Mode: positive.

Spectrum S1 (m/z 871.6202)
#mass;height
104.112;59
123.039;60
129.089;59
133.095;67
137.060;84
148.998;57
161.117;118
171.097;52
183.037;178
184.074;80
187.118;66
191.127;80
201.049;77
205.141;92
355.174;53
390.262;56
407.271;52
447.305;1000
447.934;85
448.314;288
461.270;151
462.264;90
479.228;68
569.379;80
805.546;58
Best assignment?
Tentative composition C50H88NaO10+. Retention time: 546 s.
Peak formulas, by exact mass: 137.060 C8H9O2+; 161.117 C8H17O3+; 191.127 C9H19O4+; 355.174 C18H27O7+; 447.305 C34H39+; 448.314 C34H40+•; 479.228 C25H35O9+; 569.379 C33H54NaO6+

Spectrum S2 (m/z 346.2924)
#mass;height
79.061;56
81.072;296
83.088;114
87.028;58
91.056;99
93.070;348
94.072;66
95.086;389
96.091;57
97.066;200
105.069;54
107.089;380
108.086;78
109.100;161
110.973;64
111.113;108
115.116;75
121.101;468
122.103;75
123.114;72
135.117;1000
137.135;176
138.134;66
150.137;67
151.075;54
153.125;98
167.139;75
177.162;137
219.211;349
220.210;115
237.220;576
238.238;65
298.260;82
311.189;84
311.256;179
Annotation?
C19H40NO4+; most likely C19H36O4 as [M+NH4]+. No structure assigned. A better scan would help confirm this. Retention time: 460 s.
Peak formulas, by exact mass: 93.070 C7H9+; 95.086 C7H11+; 105.069 C8H9+; 109.100 C8H13+; 121.101 C9H13+; 135.117 C10H15+; 151.075 C9H11O2+; 219.211 C16H27+

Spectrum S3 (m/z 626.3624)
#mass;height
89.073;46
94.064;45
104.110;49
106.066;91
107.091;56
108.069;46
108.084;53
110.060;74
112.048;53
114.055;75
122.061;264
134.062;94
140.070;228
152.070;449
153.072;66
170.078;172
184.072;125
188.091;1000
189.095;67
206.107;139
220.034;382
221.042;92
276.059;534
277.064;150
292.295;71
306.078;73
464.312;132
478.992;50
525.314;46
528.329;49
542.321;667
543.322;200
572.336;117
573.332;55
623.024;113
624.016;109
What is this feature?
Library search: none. No formula scored well. Losses from the precursor: 3 H2O to 572.336. Low-mass fragments fit 152.070 C8H10NO2+, 114.055 C5H8NO2+, 110.060 C6H8NO+. Retention time: 400 s.

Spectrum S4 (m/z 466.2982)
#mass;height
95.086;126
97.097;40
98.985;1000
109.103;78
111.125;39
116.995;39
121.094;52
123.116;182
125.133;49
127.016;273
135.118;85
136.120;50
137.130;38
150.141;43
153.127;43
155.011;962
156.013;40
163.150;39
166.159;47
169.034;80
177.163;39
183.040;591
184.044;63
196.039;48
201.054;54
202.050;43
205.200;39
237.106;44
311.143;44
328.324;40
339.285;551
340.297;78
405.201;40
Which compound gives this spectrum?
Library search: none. No formula scored well. Low-mass fragments fit 123.116 C9H15+, 95.086 C7H11+. Retention time: 509 s.

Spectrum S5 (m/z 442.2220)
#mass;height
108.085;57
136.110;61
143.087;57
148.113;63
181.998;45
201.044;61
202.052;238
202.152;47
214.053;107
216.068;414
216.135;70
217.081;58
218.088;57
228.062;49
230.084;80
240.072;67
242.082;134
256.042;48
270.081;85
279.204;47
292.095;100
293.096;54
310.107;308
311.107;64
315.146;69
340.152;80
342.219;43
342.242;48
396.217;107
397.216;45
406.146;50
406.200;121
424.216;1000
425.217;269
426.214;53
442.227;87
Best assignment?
Tentative composition C23H29FN5O3+. Retention time: 263 s.

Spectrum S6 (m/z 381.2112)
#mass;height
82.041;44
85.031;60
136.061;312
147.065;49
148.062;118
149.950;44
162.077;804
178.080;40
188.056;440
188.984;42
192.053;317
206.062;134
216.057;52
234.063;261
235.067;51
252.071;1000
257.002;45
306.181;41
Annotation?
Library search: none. No formula scored well. Low-mass fragments fit 162.077 C7H8N5+, 148.062 C6H6N5+, 136.061 C5H6N5+. Retention time: 145 s.

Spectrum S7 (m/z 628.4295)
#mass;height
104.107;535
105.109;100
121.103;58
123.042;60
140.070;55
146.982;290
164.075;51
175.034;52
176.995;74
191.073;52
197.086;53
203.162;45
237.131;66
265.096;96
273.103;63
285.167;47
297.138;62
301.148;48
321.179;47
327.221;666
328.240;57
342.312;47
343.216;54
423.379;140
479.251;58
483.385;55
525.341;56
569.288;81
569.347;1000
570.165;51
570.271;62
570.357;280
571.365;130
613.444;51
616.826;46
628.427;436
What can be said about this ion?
Composition C32H64NNaO7P+; not identified further. Retention time: 537 s.

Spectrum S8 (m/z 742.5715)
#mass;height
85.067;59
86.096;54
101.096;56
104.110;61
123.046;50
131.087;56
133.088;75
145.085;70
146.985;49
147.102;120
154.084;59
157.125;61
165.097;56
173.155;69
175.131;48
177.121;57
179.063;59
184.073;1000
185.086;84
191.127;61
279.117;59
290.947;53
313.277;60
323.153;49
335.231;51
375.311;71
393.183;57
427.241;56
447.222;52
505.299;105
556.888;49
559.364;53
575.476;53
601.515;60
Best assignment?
Tentatively the lipid PC O-34:3 (C42H80NO7P, [M+H]+). A better scan would help confirm this. Retention time: 550 s.
Peak formulas, by exact mass: 86.096 C5H12N+; 101.096 C6H13O+; 146.985 C4H4O4P+; 147.102 C7H15O3+; 184.073 C5H15NO4P+; 191.127 C9H19O4+; 393.183 C21H30O5P+

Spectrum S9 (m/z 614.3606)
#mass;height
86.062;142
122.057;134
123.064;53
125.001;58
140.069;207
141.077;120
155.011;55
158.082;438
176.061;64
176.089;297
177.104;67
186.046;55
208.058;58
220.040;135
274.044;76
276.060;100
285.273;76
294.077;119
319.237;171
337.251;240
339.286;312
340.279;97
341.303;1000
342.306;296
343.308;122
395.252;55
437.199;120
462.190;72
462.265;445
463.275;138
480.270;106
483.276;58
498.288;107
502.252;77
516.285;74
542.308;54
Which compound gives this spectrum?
Tentative composition C28H57NO11P+. This ion alone may not settle the call. Retention time: 422 s.

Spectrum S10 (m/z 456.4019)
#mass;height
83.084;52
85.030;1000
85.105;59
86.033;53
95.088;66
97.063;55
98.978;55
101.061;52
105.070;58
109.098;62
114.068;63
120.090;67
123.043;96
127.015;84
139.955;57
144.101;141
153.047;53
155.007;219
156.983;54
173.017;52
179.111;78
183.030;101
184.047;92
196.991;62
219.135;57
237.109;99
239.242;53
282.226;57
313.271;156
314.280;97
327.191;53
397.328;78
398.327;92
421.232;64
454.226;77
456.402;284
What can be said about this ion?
Composition C27H54NO4+; not identified further. Some main peaks are unassigned, so the spectrum may be mixed. Retention time: 530 s.

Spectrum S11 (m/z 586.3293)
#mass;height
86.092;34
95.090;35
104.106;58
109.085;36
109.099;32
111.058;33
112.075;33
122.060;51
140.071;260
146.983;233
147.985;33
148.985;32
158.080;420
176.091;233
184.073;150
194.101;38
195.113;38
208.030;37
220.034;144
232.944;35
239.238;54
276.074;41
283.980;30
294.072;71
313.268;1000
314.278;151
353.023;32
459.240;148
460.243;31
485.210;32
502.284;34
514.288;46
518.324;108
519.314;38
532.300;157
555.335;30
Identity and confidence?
Tentative composition C26H53NO11P+. A better scan would help confirm this. Retention time: 389 s.

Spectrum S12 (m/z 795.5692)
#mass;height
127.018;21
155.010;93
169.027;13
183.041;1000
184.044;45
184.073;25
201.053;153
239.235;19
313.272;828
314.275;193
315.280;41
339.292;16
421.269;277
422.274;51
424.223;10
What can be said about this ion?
Tentative composition C45H81NO8P+. The selected precursor is its M+1 isotope peak. Retention time: 504 s.

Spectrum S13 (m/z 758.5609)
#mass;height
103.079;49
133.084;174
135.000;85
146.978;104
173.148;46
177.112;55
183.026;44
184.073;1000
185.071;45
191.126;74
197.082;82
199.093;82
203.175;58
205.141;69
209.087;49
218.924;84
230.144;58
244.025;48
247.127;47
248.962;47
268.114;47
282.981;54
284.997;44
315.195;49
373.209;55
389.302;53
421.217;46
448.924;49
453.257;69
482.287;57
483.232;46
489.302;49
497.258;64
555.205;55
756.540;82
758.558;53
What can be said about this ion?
Likely the lipid PC 34:2 (C42H80NO8P, [M+H]+). A better scan would help confirm this. Retention time: 586 s.
Peak formulas, by exact mass: 184.073 C5H15NO4P+; 315.195 C20H27O3+; 482.287 C22H45NO8P+

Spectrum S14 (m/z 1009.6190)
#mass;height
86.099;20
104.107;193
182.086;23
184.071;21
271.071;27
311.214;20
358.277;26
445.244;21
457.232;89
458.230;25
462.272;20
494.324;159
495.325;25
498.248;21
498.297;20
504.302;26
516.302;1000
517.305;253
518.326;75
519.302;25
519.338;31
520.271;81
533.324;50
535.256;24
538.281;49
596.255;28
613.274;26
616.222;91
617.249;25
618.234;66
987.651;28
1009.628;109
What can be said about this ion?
Tentative composition C48H96N2NaO14P2+. Retention time: 372 s.
Peak formulas, by exact mass: 104.107 C5H14NO+; 1009.628 C48H96N2NaO14P2+ precursor

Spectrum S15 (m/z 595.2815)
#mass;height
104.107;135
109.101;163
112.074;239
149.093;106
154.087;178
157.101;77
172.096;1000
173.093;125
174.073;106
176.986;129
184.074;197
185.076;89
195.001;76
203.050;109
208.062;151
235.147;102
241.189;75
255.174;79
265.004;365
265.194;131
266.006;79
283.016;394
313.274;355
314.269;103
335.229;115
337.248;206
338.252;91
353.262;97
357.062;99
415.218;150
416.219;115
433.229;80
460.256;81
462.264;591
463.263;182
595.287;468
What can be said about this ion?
Composition C25H49NaO12P+; not identified further. A better scan would help confirm this. Retention time: 420 s.

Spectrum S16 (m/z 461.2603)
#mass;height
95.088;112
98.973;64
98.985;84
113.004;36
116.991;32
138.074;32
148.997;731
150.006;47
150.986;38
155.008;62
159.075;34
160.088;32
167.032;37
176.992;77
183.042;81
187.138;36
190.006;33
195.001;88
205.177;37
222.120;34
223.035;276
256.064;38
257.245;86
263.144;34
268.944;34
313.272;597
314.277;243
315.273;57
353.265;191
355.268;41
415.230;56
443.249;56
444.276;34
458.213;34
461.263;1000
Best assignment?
Tentative composition C21H43NaO7P+. This spectrum alone may not be enough to confirm it. Retention time: 500 s.
Possible structures for C21H43O7P [M+Na]+ (probability): CCCCCCCCCCCCCCCC(=O)OCC(O)COP(=O)(O)OCC (0.21); CCCCCCCCCCCCCCCC(=O)OCC(O)COP(=O)(OC)OC (0.10); other (0.69)
Peak formulas, by exact mass: 148.997 C2H7NaO4P+; 176.992 C3H7NaO5P+; 313.272 C19H37O3+; 353.265 C19H38NaO4+; 461.263 C21H43NaO7P+ precursor

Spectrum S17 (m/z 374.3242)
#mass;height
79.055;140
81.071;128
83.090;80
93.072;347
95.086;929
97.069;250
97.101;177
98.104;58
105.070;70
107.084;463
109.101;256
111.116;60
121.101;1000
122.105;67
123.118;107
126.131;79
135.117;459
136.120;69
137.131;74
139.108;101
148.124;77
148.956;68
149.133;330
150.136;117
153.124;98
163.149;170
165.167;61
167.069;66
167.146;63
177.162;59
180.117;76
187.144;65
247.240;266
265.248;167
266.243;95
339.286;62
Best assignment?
Likely the lipid MG 18:1 (C21H40O4, [M+NH4]+). Retention time: 501 s.
Peak formulas, by exact mass: 79.055 C6H7+; 95.086 C7H11+; 97.101 C7H13+; 105.070 C8H9+; 109.101 C8H13+; 121.101 C9H13+; 135.117 C10H15+; 149.133 C11H17+; 163.149 C12H19+

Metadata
Organism: Mus musculus
Instrument: maXis 4G
Extract: methanol-water (7:3)
Material: colon
Treatment: vehicle
Data set: Bile acids gavage experiment
